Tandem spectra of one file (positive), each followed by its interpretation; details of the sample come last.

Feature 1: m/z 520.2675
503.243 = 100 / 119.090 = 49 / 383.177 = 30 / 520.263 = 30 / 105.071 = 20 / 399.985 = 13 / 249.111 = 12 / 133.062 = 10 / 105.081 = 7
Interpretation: Losses from the precursor: NH3 to 503.243. By mass alone: 105.071 C8H9+. Ranked ion formulas (unconfirmed): C23H42N3O8S+ 0.28; C26H43NNaO6S+ 0.09. Observed at 1.7 min.

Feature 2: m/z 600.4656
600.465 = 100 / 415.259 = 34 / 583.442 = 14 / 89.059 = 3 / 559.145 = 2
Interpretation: Composition C30H66NO10+; not identified further. This scan alone may not settle the call. Observed at 1.7 min.

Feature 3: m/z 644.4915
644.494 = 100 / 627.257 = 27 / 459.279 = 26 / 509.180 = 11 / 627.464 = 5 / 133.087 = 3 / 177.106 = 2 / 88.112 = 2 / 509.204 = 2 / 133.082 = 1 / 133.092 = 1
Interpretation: Ion formula probably C32H70NO11+. This spectrum alone may not be enough to confirm it. Observed at 1.7 min.

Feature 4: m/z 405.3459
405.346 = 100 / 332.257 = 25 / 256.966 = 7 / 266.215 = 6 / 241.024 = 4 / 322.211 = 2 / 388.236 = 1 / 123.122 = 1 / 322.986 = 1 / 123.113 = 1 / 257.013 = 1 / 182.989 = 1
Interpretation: Composition C25H45N2O2+; not identified further. This scan alone may not settle the call. Observed at 1.7 min.

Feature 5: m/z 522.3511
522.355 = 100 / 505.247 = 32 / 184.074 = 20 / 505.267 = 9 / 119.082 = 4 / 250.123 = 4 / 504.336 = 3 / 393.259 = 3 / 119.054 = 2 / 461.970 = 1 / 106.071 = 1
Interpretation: Composition C26H53NO7P+; not identified further. Observed at 1.7 min.

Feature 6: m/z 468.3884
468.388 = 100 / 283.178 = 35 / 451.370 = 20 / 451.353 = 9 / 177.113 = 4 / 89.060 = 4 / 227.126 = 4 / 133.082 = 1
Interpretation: Ion formula probably C24H54NO7+. This spectrum alone may not be enough to confirm it. Observed at 1.7 min.

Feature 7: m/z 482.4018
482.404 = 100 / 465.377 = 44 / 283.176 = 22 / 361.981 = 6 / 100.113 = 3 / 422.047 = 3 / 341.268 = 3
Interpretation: Losses from the precursor: NH3 to 465.377. By mass alone: 100.113 C6H14N+. Observed at 1.7 min.

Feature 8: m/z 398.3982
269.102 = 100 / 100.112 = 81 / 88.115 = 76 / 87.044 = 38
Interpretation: Ion formula probably C25H52NO2+. Observed at 1.8 min.

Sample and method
Organism: Homo sapiens
Material: subcutaneous adipose tissue
Method: QTOF positive mode
Treatment: one hour after acute exercise
Data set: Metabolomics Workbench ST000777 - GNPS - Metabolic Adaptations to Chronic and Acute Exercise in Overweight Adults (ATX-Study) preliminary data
